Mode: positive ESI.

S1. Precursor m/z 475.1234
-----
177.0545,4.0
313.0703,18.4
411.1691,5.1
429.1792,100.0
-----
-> Ion formula C23H23O11+; adduct and structure open. This scan alone may not settle the call. Much of the strong signal is not assigned to this ion. Eluted at 4.1 min.

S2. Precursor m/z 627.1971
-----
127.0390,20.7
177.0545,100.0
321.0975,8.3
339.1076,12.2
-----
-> Formula candidates: C34H31N2O10+ 0.21. Eluted at 4.0 min.

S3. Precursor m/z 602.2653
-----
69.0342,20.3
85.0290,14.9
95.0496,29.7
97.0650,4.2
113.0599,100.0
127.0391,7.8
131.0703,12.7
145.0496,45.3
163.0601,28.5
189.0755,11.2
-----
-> Likely formula C24H40O16 ([M+NH4]+, ion C24H44NO16+). Likely class: Organooxygen compounds. Eluted at 3.5 min.
Annotated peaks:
- 69.0342 C4H5O+
- 85.0290 C4H5O2+
- 95.0496 C6H7O+
- 97.0650 C6H9O+
- 113.0599 C6H9O2+
- 131.0703 C6H11O3+
- 145.0496 C6H9O4+
- 163.0601 C6H11O5+
- 189.0755 C8H13O5+

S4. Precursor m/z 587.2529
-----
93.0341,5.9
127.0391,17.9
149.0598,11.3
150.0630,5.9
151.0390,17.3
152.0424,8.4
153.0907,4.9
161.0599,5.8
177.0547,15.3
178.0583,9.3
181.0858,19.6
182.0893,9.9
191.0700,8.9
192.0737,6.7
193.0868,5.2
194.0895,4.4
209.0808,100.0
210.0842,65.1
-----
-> Likely formula C27H36O13 ([M+NH4]+, ion C27H40NO13+). What was isolated is the M+1 isotope of that ion. Eluted at 4.1 min.

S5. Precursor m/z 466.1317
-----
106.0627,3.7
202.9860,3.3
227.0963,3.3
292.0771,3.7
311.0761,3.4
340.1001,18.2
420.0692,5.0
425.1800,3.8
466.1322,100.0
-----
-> Best ion formula, uncertain: C19H25NNaO11+. This ion alone may not settle the call. Eluted at 3.6 min.
Annotated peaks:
- 106.0627 C5H9NNa+
- 311.0761 C14H15O8+
- 340.1001 C13H19NNaO8+
- 466.1322 precursor

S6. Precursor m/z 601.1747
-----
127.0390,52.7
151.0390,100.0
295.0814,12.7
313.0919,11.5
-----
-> Formula candidates: C26H33O16+ 0.38. Eluted at 3.7 min.

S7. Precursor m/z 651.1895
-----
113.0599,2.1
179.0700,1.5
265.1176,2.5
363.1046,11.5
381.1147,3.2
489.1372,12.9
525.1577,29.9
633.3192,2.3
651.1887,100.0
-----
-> Likely formula C28H36O16 ([M+Na]+, ion C28H36NaO16+). Eluted at 4.1 min.
Annotated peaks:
- 113.0599 C6H9O2+
- 179.0700 C10H11O3+
- 363.1046 C16H20NaO8+
- 381.1147 C16H22NaO9+
- 489.1372 C22H26NaO11+
- 525.1577 C22H30NaO13+
- 651.1887 precursor

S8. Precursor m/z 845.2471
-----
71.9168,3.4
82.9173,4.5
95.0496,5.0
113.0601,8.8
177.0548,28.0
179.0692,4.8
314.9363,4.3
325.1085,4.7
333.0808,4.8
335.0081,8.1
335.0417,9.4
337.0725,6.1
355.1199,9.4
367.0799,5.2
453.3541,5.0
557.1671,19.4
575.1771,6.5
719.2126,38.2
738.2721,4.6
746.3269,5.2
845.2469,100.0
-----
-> Fragments with one fitting formula: 113.0601 C6H9O2+, 95.0496 C6H7O+. Eluted at 4.2 min.

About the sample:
Organism: Saponaria officinalis
Instrument: Orbitrap Fusion
Sample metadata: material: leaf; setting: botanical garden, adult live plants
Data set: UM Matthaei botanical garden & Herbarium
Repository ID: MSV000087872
